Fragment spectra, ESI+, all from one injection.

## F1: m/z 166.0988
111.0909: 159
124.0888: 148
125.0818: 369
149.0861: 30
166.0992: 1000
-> Ion C8H12N3O+, likely [M+H]+ of C8H11N3O; structure open. A better scan would help confirm this. Retention 9.1 min.
Peak formulas, by exact mass: 111.0909 C6H11N2+ loss of C2HNO; 166.0992 precursor
Possible structures for C8H11N3O [M+H]+ (probability): N-(4,6-dimethylpyrimidin-2-yl)acetamide, CC(=O)Nc1nc(C)cc(C)n1 (28%); N-(2,4-diaminophenyl)acetamide, CC(=O)Nc1ccc(N)cc1N (4%); none of these (68%)

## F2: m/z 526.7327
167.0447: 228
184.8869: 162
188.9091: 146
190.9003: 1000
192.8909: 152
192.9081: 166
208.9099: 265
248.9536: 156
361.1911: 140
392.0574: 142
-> Likely inorganic or metal-containing ion. A better scan would help confirm this. Retention 9.1 min.

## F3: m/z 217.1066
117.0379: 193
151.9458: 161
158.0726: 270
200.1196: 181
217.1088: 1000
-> Likely inorganic or metal-containing ion. A better scan would help confirm this. Retention 9.1 min.

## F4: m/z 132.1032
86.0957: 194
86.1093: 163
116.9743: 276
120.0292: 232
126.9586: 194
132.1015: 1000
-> Ion C6H14NO2+, likely [M+H]+ of C6H13NO2; structure open. Retention 9.2 min.

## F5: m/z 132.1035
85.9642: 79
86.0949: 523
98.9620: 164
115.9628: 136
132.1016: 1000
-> Ion formula probably C6H14NO2+. Retention 9.2 min.
Peak formulas, by exact mass: 86.0949 C5H12N+ loss of CH2O2; 132.1016 precursor
Possible structures for C6H13NO2 [M+H]+ (probability): Leucine, CC(C)CC(N)C(=O)O (29%); none of these (71%)

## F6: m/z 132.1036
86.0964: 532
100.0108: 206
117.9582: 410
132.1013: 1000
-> The ion is C6H14NO2+. A better scan would help confirm this. Retention 9.3 min.

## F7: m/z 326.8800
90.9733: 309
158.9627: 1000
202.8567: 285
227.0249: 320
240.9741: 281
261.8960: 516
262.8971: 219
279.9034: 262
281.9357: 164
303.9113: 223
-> Likely inorganic or metal-containing ion. A better scan would help confirm this. Retention 9.3 min.

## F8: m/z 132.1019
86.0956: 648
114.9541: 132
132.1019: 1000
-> Ion C6H14NO2+, likely [M+H]+ of C6H13NO2; structure open. A better scan would help confirm this. Retention 9.4 min.
Peak formulas, by exact mass: 86.0956 C5H12N+ loss of CH2O2; 132.1019 precursor
Possible structures for C6H13NO2 [M+H]+ (probability): Isoleucine, CCC(C)C(N)C(=O)O (30%); Leucine, CC(C)CC(N)C(=O)O (4%); none of these (66%)

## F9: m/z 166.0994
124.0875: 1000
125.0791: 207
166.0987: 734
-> Ion C8H12N3O+, likely [M+H]+ of C8H11N3O; structure open. A better scan would help confirm this. Retention 9.4 min.
Peak formulas, by exact mass: 124.0875 C6H10N3+ loss of C2H2O; 166.0987 precursor
Possible structures for C8H11N3O [M+H]+ (probability): N-(4,6-dimethylpyrimidin-2-yl)acetamide, CC(=O)Nc1nc(C)cc(C)n1 (28%); N-(2,4-diaminophenyl)acetamide, CC(=O)Nc1ccc(N)cc1N (4%); none of these (68%)

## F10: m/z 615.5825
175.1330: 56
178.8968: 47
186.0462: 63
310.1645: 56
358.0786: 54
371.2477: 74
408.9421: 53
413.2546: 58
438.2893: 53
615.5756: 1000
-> The ion is C38H76N2NaO2+. This ion alone may not settle the call. Retention 9.5 min.

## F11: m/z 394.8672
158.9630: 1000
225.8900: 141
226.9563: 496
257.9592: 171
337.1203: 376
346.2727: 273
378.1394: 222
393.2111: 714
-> Likely inorganic or metal-containing ion. Retention 9.5 min.

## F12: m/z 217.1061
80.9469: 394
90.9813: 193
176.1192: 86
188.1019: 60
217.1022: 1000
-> Likely inorganic or metal-containing ion. A better scan would help confirm this. Retention 9.6 min.

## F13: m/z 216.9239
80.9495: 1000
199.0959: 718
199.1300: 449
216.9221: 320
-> Reads as salt cluster ion (C2O2ClF3Na3+). A better scan would help confirm this. Retention 9.6 min.

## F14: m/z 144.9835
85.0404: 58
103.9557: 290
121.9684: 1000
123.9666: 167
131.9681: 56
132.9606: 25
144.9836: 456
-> Reads as chromium adduct ion (CrC2H7NO3+). Retention 9.6 min.

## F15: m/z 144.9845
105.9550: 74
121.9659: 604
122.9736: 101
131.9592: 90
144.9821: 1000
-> Ion formula probably C5H2N2NaS+. Retention 9.7 min.

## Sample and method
Species: Homo sapiens
Acquired on: maXis
Run details: extract: ethanol-water 1:1; clinical group: healthy; material: facial skin swab; method: C18 reverse phase, ESI positive, maXis
Title: Shiseido skin samples
Repository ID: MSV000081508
